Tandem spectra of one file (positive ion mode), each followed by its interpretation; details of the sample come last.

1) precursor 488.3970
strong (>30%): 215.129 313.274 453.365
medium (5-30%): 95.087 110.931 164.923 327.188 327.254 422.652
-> Composition C27H54NO6+; not identified further. A better scan would help confirm this. Eluted at 7.3 min. CE 25.

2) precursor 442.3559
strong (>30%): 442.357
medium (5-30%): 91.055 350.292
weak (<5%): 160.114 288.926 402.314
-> Small ions: 91.055 C7H7+. Often a marker: 91.055 (benzyl or tropylium); isomers are possible. Formula candidates: C25H48NO5+ 0.40. Eluted at 7.4 min. CE 25.

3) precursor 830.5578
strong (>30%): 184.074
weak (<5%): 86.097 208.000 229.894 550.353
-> Ion formula probably C44H81NO11P+. Estimated probability 0.77. Eluted at 7.4 min. CE 25.
Peak assignments: 86.097 C5H12N+; 184.074 C5H15NO4P+

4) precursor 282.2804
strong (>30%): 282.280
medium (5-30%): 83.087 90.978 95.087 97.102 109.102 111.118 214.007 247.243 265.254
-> Composition C18H36NO+; not identified further. Estimated probability 1.00. Eluted at 7.4 min. CE 25.
Peak assignments: 83.087 C6H11+; 95.087 C7H11+; 97.102 C7H13+; 109.102 C8H13+; 111.118 C8H15+; 282.280 C18H36NO+ precursor

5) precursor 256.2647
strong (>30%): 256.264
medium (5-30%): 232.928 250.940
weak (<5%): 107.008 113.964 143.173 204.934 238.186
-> Ion formula probably C16H34NO+. May be an in-source fragment. Eluted at 7.5 min. CE 25.

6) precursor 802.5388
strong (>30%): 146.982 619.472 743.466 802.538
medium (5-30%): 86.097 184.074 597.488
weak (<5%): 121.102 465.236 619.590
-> Mass differences fit C3H9N to 743.466. Small ions: 86.097 C5H12N+. Eluted at 7.6 min. CE 25.

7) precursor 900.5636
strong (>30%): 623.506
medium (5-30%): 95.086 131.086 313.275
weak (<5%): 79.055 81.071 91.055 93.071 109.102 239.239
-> A weak lead: PI 38:6, C47H79O13P, [M+NH4]+. Estimated probability 0.53. Eluted at 7.6 min. CE 25.
Peak assignments: 91.055 C7H7+; 95.086 C7H11+; 131.086 C10H11+

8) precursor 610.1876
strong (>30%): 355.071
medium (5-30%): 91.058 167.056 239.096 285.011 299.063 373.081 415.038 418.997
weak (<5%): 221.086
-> Reads as siloxane background ion. Estimated probability 0.95. Eluted at 7.6 min. CE 25.

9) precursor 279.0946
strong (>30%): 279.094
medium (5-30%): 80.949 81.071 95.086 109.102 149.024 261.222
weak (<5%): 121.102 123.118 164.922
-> Ion formula probably C18H16OP+. The call may need more than this one scan. The spectrum may be mixed. Eluted at 7.6 min. CE 25.

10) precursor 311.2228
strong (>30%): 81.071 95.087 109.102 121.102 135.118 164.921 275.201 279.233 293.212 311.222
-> Composition C18H31O4+; not identified further. Estimated probability 0.97. The spectrum may be mixed. Eluted at 7.6 min. CE 25.
Peak assignments: 81.071 C6H9+; 95.087 C7H11+; 109.102 C8H13+; 121.102 C9H13+; 135.118 C10H15+; 311.222 C18H31O4+ precursor

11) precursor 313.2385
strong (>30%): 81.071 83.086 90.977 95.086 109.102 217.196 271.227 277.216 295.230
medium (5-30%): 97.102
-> Composition C18H33O4+; not identified further. Estimated probability 0.98. The spectrum may be mixed. Eluted at 7.7 min. CE 25.
Peak assignments: 81.071 C6H9+; 83.086 C6H11+; 95.086 C7H11+; 97.102 C7H13+; 109.102 C8H13+; 217.196 C16H25+ (loss of C2H8O4); 295.230 C18H31O3+ (loss of H2O)

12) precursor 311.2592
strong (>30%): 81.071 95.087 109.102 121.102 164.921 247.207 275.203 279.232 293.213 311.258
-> Composition C19H35O3+; not identified further. May be an in-source fragment. Estimated probability 0.97. The spectrum may be mixed. Eluted at 7.7 min. CE 25.
Peak assignments: 81.071 C6H9+; 95.087 C7H11+; 109.102 C8H13+; 121.102 C9H13+; 247.207 C17H27O+ (loss of C2H8O2); 311.258 C19H35O3+ precursor

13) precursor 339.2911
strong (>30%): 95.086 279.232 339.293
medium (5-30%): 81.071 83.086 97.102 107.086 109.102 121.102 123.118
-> Composition C21H39O3+; not identified further. Estimated probability 1.00. Eluted at 7.7 min. CE 25.
Peak assignments: 81.071 C6H9+; 83.086 C6H11+; 95.086 C7H11+; 97.102 C7H13+; 107.086 C8H11+; 109.102 C8H13+; 121.102 C9H13+; 123.118 C9H15+; 339.293 C21H39O3+ precursor

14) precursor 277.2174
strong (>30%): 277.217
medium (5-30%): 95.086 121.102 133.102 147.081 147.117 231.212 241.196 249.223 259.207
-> Composition C18H29O2+; not identified further. Estimated probability 1.00. Eluted at 7.7 min. CE 25.
Peak assignments: 95.086 C7H11+; 121.102 C9H13+; 133.102 C10H13+; 147.081 C10H11O+; 147.117 C11H15+; 249.223 C17H29O+ (loss of CO); 277.217 C18H29O2+ precursor

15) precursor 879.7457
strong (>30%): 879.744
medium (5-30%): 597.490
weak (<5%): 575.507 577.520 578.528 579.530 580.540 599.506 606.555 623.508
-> Ion formula probably C55H100NaO6+. A better scan would help confirm this. Estimated probability 0.73. Eluted at 7.7 min. CE 25.
Peak assignments: 577.520 C35H70NaO4+; 597.490 C37H66NaO4+; 599.506 C37H68NaO4+; 623.508 C39H68NaO4+; 879.744 C55H100NaO6+ precursor

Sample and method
Species: Mus musculus
MS platform: Thermo Q Exactive Plus Orbitrap
This injection: material: liver; genotype: wild type; method: positive mode, reversed phase C18; treatment: normal diet; time: 16 weeks; chromatography: Reversed phase; ACQUITY UPLC CSH C18 (100 x 2.1mm,1.7um)
Dataset: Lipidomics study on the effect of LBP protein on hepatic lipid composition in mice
